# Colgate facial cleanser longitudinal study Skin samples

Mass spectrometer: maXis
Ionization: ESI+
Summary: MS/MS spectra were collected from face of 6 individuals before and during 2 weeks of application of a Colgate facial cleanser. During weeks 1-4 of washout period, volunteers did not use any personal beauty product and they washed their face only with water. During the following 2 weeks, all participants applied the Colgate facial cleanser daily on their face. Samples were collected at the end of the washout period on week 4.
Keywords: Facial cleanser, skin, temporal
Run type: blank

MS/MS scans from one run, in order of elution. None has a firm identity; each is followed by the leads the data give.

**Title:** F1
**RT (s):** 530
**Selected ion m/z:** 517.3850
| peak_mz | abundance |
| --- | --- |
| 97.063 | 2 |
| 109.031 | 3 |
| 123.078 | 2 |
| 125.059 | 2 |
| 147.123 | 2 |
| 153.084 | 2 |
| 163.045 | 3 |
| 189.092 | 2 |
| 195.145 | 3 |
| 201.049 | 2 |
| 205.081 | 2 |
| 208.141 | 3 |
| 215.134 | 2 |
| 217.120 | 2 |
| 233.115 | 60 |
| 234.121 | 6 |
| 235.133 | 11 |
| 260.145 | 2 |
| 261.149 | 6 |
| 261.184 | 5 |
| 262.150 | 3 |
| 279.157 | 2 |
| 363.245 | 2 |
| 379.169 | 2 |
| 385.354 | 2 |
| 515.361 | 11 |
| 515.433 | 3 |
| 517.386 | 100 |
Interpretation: C30H54NaO5+; most likely C30H54O5 as [M+Na]+. No structure assigned. This scan alone may not settle the call. (p = 0.82).
Peaks:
  517.386 precursor
  261.184 C17H25O2+
  261.149 C16H21O3+
  235.133 C14H19O3+

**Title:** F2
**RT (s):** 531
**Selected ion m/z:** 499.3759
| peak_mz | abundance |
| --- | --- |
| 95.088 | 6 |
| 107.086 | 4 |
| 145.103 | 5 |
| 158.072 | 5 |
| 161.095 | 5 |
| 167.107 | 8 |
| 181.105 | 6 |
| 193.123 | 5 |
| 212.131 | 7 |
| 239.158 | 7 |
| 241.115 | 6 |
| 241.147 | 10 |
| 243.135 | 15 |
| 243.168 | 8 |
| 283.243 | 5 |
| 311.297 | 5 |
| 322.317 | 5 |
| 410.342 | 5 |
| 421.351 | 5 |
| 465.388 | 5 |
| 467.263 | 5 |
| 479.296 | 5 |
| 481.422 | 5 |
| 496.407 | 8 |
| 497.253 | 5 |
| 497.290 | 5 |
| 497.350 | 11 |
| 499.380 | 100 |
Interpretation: Precursor loses H2S to 465.388. By mass alone: 107.086 C8H11+.

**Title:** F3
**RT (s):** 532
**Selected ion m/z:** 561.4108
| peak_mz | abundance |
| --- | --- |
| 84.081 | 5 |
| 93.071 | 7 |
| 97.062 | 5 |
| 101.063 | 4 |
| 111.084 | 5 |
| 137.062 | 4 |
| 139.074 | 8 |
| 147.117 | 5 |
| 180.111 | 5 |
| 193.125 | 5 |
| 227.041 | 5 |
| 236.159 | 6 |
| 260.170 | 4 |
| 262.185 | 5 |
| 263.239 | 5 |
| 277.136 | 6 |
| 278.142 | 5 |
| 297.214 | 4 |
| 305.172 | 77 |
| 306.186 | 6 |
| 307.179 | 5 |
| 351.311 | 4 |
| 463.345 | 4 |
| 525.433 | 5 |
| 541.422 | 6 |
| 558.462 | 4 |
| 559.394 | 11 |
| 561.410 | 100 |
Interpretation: Ion formula probably C32H58NaO6+. (p = 0.57).
Peaks:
  561.410 precursor
  263.239 C18H31O+
  147.117 C11H15+
  139.074 C8H11O2+
  97.062 C4H10NaO+
  93.071 C7H9+

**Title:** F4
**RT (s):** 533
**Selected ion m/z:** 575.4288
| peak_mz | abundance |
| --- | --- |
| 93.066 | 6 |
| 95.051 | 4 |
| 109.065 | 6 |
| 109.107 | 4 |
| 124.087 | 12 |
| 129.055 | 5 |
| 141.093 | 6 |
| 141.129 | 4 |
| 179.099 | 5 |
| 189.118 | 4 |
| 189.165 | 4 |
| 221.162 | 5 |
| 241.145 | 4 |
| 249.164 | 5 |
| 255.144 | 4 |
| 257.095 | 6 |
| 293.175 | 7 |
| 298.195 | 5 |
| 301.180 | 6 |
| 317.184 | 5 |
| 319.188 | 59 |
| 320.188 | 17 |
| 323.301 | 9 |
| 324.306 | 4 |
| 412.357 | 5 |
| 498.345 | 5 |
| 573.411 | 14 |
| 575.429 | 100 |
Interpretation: Ion formula probably C35H59O6+. (p = 0.57).
Peaks:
  575.429 precursor
  319.188 C19H27O4+
  301.180 C19H25O3+
  293.175 C17H25O4+
  249.164 C19H21+
  241.145 C13H21O4+
  189.165 C14H21+
  129.055 C6H9O3+
  109.065 C7H9O+

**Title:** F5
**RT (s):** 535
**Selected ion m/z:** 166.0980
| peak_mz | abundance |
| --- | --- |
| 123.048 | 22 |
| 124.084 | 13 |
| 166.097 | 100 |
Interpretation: Ion formula probably C8H12N3O+. This scan alone may not settle the call.

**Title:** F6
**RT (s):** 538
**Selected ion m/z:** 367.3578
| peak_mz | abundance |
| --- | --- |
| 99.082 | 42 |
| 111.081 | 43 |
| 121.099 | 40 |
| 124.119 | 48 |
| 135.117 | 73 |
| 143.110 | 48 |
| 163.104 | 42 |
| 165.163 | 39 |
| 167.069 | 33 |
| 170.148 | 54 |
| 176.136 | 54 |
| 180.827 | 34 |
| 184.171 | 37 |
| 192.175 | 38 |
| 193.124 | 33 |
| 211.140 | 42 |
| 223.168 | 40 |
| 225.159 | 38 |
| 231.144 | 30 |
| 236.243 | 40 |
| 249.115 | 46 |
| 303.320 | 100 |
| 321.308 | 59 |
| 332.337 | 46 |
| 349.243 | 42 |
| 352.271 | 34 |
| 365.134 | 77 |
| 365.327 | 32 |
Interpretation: Ion formula probably C24H47O2+. This scan alone may not settle the call. Some main peaks are unassigned, so the spectrum may be mixed.

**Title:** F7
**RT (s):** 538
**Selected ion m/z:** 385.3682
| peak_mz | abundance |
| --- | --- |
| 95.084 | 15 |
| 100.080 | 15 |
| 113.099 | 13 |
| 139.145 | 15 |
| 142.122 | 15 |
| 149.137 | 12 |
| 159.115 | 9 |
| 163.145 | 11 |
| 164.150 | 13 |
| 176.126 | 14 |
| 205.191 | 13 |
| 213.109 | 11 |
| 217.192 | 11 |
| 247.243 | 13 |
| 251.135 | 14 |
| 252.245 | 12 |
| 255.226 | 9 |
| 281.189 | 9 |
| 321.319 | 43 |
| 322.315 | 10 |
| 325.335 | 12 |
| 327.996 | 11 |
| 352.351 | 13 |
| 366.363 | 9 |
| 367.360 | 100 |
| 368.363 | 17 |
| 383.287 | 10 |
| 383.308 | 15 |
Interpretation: Ion formula probably C24H49O3+.

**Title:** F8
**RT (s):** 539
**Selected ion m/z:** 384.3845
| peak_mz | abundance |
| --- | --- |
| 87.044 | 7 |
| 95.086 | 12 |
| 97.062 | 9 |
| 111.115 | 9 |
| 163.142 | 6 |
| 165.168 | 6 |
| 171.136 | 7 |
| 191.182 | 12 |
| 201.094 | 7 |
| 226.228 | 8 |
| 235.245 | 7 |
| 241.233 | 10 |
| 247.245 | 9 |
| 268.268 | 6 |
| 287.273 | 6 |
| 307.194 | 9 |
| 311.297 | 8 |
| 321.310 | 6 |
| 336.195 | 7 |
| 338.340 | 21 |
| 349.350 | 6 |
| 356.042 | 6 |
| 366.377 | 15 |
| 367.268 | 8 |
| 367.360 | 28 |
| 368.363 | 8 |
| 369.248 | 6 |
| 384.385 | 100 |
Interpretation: Ion formula probably C24H50NO2+.

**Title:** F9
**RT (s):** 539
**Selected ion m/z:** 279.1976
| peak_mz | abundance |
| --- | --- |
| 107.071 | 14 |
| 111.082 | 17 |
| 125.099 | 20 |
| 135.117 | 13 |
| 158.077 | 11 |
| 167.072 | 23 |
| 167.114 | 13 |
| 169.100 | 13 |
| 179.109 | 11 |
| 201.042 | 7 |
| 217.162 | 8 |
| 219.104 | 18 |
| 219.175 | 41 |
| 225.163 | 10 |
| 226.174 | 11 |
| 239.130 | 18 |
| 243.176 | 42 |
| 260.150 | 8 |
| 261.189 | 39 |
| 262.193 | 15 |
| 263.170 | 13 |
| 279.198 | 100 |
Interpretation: Precursor loses H2O to 261.189, 2 H2O to 243.176, C2H4O2 to 219.175. By mass alone: 135.117 C10H15+.

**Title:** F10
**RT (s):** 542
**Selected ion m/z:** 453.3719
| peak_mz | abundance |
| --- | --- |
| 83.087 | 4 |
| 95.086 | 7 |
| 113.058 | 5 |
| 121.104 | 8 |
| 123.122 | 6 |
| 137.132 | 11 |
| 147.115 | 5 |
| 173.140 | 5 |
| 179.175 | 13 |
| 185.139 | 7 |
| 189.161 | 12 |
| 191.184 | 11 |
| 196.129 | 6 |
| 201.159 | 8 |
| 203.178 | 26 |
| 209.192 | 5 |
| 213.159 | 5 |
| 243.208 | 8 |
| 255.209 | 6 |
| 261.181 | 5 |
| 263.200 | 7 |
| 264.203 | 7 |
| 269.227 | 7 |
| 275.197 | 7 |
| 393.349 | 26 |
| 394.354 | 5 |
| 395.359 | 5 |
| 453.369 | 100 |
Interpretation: Ion formula C31H49O2+; adduct and structure open. May be an in-source fragment.

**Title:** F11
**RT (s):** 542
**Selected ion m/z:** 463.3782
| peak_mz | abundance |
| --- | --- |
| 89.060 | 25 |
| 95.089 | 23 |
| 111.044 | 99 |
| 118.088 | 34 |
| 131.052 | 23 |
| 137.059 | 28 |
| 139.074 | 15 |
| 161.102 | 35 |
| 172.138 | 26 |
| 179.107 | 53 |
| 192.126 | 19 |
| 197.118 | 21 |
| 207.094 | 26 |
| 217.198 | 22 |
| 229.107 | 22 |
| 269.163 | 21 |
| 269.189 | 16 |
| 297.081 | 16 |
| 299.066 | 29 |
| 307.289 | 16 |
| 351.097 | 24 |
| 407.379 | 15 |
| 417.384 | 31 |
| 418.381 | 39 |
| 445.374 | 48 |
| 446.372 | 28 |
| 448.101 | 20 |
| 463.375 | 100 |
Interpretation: Ion formula probably C29H51O4+.

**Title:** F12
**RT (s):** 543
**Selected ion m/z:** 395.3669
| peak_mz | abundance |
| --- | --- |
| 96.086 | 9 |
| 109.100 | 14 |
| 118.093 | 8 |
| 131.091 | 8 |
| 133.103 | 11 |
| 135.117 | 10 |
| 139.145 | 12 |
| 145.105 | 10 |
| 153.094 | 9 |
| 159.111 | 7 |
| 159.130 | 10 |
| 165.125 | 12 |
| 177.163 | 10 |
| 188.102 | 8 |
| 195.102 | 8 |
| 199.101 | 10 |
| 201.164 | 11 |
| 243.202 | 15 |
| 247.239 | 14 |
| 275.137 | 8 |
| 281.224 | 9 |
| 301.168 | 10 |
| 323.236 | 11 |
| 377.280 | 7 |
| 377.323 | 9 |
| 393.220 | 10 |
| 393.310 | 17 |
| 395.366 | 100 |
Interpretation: Ion formula probably C29H47+. This scan alone may not settle the call.

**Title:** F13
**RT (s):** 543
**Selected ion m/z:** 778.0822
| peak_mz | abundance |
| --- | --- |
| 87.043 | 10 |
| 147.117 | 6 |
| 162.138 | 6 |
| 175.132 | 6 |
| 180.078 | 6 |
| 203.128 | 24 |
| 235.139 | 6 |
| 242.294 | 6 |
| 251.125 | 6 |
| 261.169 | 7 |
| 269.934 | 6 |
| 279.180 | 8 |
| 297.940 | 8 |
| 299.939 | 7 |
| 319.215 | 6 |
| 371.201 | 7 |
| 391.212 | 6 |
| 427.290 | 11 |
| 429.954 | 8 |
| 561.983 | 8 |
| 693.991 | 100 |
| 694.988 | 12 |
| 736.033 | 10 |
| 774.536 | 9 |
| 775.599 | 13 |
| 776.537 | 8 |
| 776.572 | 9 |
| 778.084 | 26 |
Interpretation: Precursor loses C3H6 to 736.033. By mass alone: 147.117 C11H15+, 87.043 C4H7O2+.

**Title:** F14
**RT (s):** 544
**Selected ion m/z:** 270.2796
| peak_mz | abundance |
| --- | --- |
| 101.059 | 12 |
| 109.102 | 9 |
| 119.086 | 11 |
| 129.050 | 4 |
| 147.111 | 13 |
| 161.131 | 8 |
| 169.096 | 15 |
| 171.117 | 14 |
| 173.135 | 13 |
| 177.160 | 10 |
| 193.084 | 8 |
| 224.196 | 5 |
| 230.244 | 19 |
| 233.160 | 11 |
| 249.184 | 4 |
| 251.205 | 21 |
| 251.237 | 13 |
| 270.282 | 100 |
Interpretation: Unassigned.

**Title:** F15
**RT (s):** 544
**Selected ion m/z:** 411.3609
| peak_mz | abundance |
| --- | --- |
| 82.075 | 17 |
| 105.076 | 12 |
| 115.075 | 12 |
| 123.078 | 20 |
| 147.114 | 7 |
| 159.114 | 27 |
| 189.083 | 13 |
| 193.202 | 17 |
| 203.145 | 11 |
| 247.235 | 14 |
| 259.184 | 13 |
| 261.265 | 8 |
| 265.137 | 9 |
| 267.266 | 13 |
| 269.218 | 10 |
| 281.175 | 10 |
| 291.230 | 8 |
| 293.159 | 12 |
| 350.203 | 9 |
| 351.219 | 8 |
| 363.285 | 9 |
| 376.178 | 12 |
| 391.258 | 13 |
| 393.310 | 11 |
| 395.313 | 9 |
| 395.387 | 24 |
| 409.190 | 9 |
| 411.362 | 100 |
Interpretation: Ion formula probably C29H47O+. This scan alone may not settle the call. Some main peaks are unassigned, so the spectrum may be mixed.

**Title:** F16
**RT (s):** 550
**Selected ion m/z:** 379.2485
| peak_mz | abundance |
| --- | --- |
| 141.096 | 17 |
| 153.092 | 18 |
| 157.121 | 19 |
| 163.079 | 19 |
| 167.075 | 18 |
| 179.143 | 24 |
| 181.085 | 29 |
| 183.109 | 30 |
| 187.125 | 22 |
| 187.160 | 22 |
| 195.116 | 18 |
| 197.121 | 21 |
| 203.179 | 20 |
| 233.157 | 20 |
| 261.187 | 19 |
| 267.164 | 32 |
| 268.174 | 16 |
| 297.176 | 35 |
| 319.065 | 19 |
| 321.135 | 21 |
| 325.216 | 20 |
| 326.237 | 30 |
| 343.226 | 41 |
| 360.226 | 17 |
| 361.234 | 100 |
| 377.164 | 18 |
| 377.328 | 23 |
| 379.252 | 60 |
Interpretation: Precursor loses 2 H2O to 343.226, 3 H2O to 325.216.

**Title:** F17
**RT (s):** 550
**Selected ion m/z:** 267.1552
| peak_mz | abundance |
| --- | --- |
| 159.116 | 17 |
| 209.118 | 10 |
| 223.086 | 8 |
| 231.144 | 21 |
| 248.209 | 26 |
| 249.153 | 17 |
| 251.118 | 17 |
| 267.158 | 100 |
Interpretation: Ion formula probably C13H24NaO4+. This scan alone may not settle the call.

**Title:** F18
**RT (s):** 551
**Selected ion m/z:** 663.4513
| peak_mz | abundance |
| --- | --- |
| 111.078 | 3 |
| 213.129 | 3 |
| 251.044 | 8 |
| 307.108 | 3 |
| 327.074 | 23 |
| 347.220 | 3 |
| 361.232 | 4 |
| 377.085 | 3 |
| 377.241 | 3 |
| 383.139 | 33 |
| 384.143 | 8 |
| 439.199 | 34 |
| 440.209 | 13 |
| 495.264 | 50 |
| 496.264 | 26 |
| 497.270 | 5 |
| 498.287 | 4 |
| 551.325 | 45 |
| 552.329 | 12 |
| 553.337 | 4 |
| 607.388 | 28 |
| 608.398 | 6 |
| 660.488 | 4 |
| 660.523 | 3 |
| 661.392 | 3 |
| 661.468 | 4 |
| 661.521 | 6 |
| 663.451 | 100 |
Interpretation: [M+H]+ of C42H63O4P, probably Tris(2,4-di-tert-butylphenyl)phosphate, CC(C)(C)c1ccc(OP(=O)(Oc2ccc(C(C)(C)C)cc2C(C)(C)C)Oc2ccc(C(C)(C)C)cc2C(C)(C)C)c(C(C)(C)C)c1. Class: Organic phosphoric acids and derivatives. (p = 0.81).
Peaks:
  663.451 precursor
  607.388 C38H56O4P+ (C4H8 lost)
  551.325 C34H48O4P+
  495.264 C30H40O4P+
  439.199 C26H32O4P+
  383.139 C22H24O4P+
  307.108 C16H20O4P+
Possible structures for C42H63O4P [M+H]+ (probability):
  Tris(2,4-di-tert-butylphenyl)phosphate, CC(C)(C)c1ccc(OP(=O)(Oc2ccc(C(C)(C)C)cc2C(C)(C)C)Oc2ccc(C(C)(C)C)cc2C(C)(C)C)c(C(C)(C)C)c1, p=0.81
  none of these, p=0.19

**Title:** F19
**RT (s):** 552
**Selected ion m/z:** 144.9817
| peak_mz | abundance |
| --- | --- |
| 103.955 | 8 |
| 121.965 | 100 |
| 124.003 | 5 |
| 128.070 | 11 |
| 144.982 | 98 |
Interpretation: Ion formula probably C5H2N2NaS+. This scan alone may not settle the call.
